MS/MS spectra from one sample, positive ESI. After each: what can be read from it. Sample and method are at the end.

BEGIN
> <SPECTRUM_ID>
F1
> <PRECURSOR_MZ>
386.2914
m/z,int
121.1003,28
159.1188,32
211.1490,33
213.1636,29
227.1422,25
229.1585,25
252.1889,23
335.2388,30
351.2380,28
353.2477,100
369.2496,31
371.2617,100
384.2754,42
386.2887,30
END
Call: By mass alone: 121.1003 C9H13+. It comes off at 292 s.

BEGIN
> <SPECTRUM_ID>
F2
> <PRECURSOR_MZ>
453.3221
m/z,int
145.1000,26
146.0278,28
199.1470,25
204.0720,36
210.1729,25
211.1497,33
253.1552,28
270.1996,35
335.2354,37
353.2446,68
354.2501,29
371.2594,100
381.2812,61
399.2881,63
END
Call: Neutral losses: 3 H2O to 399.2881. It comes off at 293 s.

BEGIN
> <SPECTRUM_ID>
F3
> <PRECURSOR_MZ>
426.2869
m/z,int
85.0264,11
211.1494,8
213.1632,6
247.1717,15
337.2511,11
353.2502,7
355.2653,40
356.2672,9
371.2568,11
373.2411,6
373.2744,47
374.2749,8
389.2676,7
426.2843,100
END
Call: Unassigned. It comes off at 308 s.

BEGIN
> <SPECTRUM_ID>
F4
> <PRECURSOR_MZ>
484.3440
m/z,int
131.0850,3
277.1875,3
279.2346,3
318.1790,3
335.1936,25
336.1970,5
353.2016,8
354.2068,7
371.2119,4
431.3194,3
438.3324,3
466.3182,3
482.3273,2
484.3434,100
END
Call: By mass alone: 131.0850 C10H11+. It comes off at 350 s.

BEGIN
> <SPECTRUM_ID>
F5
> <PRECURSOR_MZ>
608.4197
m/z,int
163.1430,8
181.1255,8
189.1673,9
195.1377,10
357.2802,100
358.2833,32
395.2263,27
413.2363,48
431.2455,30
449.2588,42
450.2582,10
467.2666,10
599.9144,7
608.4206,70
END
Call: By mass alone: 163.1430 C7H19N2O2+. It comes off at 413 s.

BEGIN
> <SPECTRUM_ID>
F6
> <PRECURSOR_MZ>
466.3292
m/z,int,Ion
86.0961,7,C5H12N+
104.1064,29,C5H14NO+
124.9993,14,C2H6O4P+
142.0269,3,C2H9NO4P+
166.0611,4,
173.0214,6,C3H10O6P+
181.0269,8,C5H10O5P+
184.0734,26,C5H15NO4P+
240.1005,8,
421.2765,3,
446.3067,6,
463.3004,5,
464.3140,35,
466.3298,100,precursor
END
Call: The ion is C23H49NO6P+. It comes off at 448 s.

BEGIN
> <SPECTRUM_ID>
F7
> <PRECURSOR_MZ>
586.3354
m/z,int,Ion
122.0564,11,
140.0692,10,
158.0814,33,C7H12NO3+
176.0893,10,
177.0992,9,
220.0363,13,C7H11NO5P+
294.0775,10,
313.2762,81,C22H35N+•
314.2766,17,
532.3038,59,C26H47NO8P+ (3 H2O lost)
533.3050,12,
583.3468,16,
584.3520,15,
586.3363,100,precursor
END
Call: Likely formula C26H52NO11P ([M+H]+, ion C26H53NO11P+). It comes off at 450 s.

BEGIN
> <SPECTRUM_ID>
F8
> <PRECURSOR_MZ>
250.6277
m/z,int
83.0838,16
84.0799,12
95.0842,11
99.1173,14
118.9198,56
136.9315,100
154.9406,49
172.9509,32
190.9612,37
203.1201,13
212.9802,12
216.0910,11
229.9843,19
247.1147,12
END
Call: No annotation. It comes off at 451 s.

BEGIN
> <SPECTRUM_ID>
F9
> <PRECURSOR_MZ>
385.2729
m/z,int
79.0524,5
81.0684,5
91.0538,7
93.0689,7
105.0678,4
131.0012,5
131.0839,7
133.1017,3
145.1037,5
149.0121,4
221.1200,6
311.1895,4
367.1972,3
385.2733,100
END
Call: Best ion formula, uncertain: C25H37O3+. This scan alone may not settle the call. It comes off at 539 s.

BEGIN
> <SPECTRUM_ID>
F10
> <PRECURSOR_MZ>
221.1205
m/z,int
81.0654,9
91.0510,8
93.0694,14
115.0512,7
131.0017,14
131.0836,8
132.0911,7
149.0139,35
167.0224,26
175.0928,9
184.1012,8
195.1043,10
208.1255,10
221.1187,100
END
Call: No annotation. It comes off at 540 s.

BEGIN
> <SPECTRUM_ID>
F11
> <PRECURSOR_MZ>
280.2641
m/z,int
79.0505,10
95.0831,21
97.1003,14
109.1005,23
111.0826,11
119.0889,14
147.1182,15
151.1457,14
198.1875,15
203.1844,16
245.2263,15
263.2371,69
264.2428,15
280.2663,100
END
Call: Neutral losses: NH3 to 263.2371, H2O + NH3 to 245.2263. By mass alone: 109.1005 C8H13+, 97.1003 C7H13+. It comes off at 542 s.

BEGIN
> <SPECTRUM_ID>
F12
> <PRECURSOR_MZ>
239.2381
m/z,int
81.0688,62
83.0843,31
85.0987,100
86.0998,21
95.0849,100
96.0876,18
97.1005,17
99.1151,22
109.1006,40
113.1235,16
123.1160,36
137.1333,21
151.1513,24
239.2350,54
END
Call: Best ion formula, uncertain: C16H31O+. This scan alone may not settle the call. It comes off at 582 s.

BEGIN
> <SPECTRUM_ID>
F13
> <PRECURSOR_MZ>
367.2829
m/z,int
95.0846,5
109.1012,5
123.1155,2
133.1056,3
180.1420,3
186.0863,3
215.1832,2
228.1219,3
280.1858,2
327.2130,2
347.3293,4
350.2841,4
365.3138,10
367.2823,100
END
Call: By mass alone: 109.1012 C8H13+, 95.0846 C7H11+. It comes off at 614 s.

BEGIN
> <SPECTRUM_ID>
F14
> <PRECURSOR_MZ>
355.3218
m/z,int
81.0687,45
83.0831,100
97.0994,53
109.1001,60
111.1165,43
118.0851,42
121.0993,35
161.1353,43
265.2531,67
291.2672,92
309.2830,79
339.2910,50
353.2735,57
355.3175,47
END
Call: Best ion formula, uncertain: C22H43O3+. Some main peaks are unassigned, so the spectrum may be mixed. It comes off at 639 s.

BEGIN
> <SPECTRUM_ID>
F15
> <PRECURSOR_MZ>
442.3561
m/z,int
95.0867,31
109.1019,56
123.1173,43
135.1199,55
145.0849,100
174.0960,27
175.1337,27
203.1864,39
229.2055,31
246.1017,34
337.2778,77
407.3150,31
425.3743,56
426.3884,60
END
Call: By mass alone: 123.1173 C9H15+, 109.1019 C8H13+. It comes off at 659 s.

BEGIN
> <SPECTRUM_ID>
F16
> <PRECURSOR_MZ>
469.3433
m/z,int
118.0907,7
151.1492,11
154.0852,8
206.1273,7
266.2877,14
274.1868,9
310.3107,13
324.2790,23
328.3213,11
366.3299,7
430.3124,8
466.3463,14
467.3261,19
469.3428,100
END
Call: Neutral losses: C2H8NO4P to 328.3213. It comes off at 666 s.

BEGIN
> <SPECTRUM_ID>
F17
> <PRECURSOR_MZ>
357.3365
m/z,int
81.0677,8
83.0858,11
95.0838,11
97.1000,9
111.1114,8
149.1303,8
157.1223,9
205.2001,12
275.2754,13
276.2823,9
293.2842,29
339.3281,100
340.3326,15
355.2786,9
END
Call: Best ion formula, uncertain: C22H45O3+. It comes off at 676 s.

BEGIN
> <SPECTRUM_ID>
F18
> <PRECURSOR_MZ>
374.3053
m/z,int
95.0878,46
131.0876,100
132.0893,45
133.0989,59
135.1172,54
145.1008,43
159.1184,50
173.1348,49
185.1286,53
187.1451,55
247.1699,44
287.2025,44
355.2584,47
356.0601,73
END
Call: Best ion formula, uncertain: C24H40NO2+. Some main peaks are unassigned, so the spectrum may be mixed. It comes off at 684 s.

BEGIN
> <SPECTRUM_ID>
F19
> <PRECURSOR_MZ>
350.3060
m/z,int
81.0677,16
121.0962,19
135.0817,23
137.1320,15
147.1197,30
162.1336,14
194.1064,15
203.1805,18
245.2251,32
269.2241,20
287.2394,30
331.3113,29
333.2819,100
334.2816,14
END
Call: The ion is C22H40NO2+. It comes off at 696 s.

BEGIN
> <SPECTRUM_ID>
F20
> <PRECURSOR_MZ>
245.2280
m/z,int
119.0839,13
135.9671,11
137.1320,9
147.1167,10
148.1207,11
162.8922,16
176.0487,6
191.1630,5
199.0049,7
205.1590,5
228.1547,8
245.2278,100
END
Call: Best ion formula, uncertain: C18H29+. This ion alone may not settle the call. It comes off at 707 s.

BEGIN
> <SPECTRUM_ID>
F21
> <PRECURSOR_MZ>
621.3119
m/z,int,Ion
215.1470,7,
223.0529,23,
241.0646,5,
271.2068,9,C19H27O+
279.1145,16,C15H20O3P+
335.1796,7,C26H23+
453.1242,12,C21H27O7P2+
509.1889,29,
510.1897,10,
565.2483,28,C29H43O7P2+ (C4H8 lost)
566.2531,12,
618.4881,4,
619.4893,5,
621.3120,100,precursor
END
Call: Likely formula C33H50O7P2 ([M+H]+, ion C33H51O7P2+). It comes off at 710 s.
Structure candidates for C33H50O7P2 [M+H]+, most likely first: CC(C)(C)c1ccc(OP2OCC3(CO2)COP(=O)(Oc2ccc(C(C)(C)C)cc2C(C)(C)C)OC3)c(C(C)(C)C)c1, p=11%; other, p=89%

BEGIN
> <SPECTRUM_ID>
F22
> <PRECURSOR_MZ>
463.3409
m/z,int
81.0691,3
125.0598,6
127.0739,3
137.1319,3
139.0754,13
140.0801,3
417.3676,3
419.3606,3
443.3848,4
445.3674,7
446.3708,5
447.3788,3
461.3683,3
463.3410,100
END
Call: By mass alone: 137.1319 C10H17+, 125.0598 C7H9O2+, 81.0691 C6H9+. It comes off at 711 s.

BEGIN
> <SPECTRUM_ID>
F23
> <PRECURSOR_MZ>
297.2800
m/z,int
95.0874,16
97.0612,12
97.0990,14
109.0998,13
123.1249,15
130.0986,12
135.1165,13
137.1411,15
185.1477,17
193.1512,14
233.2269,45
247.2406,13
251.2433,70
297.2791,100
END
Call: The ion is C19H37O2+. It comes off at 721 s.

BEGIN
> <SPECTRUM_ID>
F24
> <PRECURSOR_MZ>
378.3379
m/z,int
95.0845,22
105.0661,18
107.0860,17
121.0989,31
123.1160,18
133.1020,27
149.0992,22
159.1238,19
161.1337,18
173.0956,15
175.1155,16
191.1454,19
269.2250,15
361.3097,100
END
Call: The ion is C24H44NO2+. It comes off at 732 s.

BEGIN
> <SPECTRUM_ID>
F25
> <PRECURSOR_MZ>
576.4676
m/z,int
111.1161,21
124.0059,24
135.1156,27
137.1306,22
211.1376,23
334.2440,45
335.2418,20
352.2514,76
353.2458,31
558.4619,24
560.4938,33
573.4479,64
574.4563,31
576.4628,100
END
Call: Best ion formula, uncertain: C32H66NO5S+. It comes off at 734 s.

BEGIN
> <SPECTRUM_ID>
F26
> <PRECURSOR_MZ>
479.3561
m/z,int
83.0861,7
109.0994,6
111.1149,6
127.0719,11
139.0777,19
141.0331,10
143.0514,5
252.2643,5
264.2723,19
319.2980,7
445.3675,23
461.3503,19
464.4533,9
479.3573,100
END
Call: Best ion formula, uncertain: C29H51O3S+. It comes off at 738 s.

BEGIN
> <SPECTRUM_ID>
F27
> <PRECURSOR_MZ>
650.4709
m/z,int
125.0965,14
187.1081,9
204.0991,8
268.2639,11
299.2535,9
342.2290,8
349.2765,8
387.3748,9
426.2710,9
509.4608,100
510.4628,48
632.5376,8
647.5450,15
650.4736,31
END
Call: By mass alone: 125.0965 C8H13O+. It comes off at 742 s.

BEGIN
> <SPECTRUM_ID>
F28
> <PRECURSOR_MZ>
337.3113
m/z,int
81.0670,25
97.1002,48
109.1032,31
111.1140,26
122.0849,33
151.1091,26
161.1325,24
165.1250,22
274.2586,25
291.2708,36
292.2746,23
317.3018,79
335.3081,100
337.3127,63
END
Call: By mass alone: 97.1002 C7H13+. It comes off at 751 s.

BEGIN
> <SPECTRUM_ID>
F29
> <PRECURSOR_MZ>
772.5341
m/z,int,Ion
133.0981,12,
184.0717,61,C9H12O4+•
225.0367,12,
385.2748,100,C25H37O3+
386.2780,27,
388.2552,50,
458.2802,13,C27H41NO3P+
508.2784,18,
631.5123,31,
632.5185,16,
769.4879,16,
769.6007,13,
770.5563,19,
772.5303,82,precursor
END
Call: Best ion formula, uncertain: C45H75NO7P+. This scan alone may not settle the call. It comes off at 760 s.

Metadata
Sample origin: Mus musculus
MS platform: maXis
This injection: material: feces; time: 6 months; method: reverse phase C18, ESI positive, maXis Impact HD; extract: ethanol-water (9:1); antibiotics: none; treatment: high-fat diet; genotype: Iga knockout; strain: C57Bl/6; health: obese no IgA
Study: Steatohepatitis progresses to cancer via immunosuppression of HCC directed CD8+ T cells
